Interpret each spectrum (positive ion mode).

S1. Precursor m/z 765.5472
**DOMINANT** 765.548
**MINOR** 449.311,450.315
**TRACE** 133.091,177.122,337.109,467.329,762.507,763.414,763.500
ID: Best ion formula, uncertain: C42H79NaO8P+. This ion alone may not settle the call. RT = 8.0 min

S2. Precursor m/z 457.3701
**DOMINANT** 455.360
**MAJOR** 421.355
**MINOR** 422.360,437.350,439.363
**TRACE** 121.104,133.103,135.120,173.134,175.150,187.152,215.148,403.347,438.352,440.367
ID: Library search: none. Formula candidates: C27H53O3S+, score 0.13. Mass differences fit H2O to 439.363. RT = 8.1 min

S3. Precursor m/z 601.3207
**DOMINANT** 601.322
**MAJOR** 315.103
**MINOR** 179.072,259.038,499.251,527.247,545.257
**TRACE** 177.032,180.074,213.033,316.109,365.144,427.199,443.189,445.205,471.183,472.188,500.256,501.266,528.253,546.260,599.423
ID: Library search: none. Formula candidates: C28H50NaO12+, score 0.13. Mass differences fit C4H8 to 545.257. RT = 8.2 min

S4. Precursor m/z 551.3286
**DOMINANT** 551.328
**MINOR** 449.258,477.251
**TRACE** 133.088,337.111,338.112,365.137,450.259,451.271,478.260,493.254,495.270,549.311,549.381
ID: C33H44FN2O4+; most likely C33H43FN2O4 as [M+H]+. No structure assigned. This scan alone may not settle the call. Confidence 0.71. RT = 8.4 min.
Chance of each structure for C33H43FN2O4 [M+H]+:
  Cc1nc2c(cc(C3CCC(C)(C)CC3)n2C)c(-c2cc(F)c3c(c2C)CCCO3)c1C(OC(C)(C)C)C(=O)O 0.27
  something else 0.73
Peak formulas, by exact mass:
  551.328: C33H44FN2O4+ (precursor)
  495.270: C29H36FN2O4+ (loss of C4H8)
  493.254: C29H34FN2O4+ (loss of C4H10)
  477.251: C29H34FN2O3+ (loss of C4H10O)

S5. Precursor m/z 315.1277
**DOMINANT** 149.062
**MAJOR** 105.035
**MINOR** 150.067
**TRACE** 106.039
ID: Best ion formula, uncertain: C18H19O5+. Some main peaks are unassigned, so the spectrum may be mixed. RT = 8.4 min

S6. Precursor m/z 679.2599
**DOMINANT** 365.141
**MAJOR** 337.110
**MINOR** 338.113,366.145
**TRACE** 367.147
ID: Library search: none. Formula candidates: C33H43O15+, score 0.41. RT = 8.5 min

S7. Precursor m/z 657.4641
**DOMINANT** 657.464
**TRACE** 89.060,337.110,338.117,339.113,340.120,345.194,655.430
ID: Best ion formula, uncertain: C34H66NaO10+. This scan alone may not settle the call. RT = 8.5 min

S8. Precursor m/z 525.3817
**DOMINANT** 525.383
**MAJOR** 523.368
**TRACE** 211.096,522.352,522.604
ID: Best ion formula, uncertain: C28H54NaO7+. This scan alone may not settle the call. RT = 8.6 min

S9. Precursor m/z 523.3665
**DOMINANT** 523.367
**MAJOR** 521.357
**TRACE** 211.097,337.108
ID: Best ion formula, uncertain: C28H52NaO7+. This scan alone may not settle the call. RT = 8.6 min

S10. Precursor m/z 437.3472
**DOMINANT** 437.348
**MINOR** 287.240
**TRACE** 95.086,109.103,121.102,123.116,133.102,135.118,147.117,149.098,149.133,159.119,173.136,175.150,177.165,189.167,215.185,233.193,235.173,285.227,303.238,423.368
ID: Ion formula C30H45O2+; adduct and structure open. This scan alone may not settle the call. Confidence 0.94. RT = 8.9 min.
Chance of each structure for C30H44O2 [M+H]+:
  CC1CCC2(C)CCC3(C)C(=CC(=O)C4C5(C)C=CC(=O)C(C)(C)C5CCC43C)C2C1C (in silico) 0.09
  CC1(C)CCC2(C)CCC3(C)C(=CC(=O)C4C5(C)C=CC(=O)C(C)(C)C5CCC43C)C2C1 (in silico) 0.08
  something else 0.83
Peak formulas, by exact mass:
  287.240: C20H31O+ (loss of C10H14O)
  177.165: C13H21+
  175.150: C13H19+
  159.119: C12H15+
  149.133: C11H17+
  149.098: C10H13O+
  147.117: C11H15+
  135.118: C10H15+
  133.102: C10H13+
  123.116: C9H15+
  121.102: C9H13+
  109.103: C8H13+
  95.086: C7H11+

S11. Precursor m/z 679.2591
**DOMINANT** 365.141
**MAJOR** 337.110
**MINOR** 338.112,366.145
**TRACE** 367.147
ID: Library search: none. Formula candidates: C33H43O15+, score 0.54. Top candidate: [M+H]+ of C33H42O15. RT = 9.0 min

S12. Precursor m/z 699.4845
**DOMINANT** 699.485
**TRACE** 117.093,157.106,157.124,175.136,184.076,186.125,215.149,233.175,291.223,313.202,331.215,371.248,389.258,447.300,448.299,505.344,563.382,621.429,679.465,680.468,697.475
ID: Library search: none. No confident formula. Small ions: 157.124 C9H17O2+, 117.093 C6H13O2+. RT = 9.0 min

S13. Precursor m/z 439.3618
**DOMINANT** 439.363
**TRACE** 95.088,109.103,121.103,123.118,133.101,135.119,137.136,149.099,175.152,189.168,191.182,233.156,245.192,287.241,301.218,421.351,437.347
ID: Ion formula C30H47O2+; adduct and structure open. This scan alone may not settle the call. Confidence 0.96. RT = 9.1 min.
Peak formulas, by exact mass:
  421.351: C30H45O+ (loss of H2O)
  301.218: C20H29O2+ (loss of C10H18)
  245.192: C17H25O+ (loss of C13H22O)
  233.156: C15H21O2+
  191.182: C14H23+
  135.119: C10H15+
  133.101: C10H13+
  123.118: C9H15+
  121.103: C9H13+
  109.103: C8H13+

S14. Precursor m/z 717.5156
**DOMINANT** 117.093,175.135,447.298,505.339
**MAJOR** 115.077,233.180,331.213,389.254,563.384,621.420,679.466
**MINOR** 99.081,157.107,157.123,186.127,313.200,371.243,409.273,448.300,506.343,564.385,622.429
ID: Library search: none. Formula candidates: C40H69N4O7+, score 0.09. Small ions: 117.093 C6H13O2+. RT = 9.2 min

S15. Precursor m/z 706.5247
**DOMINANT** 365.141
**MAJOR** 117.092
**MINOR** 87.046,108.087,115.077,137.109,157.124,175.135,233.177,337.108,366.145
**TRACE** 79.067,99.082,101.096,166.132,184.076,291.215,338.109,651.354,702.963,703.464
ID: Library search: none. No confident formula. Small ions: 157.124 C9H17O2+, 137.109 C8H13N2+, 87.046 C4H7O2+. RT = 9.2 min

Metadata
Organism or sample type: Homo sapiens
Mass spectrometer: maXis
Preparation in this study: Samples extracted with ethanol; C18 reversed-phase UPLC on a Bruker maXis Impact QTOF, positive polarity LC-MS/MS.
Clinical group: healthy late preterm infant
Material: oral cavity swab
Method: C18 RP-UPLC maXis Impact positive mode
Keywords: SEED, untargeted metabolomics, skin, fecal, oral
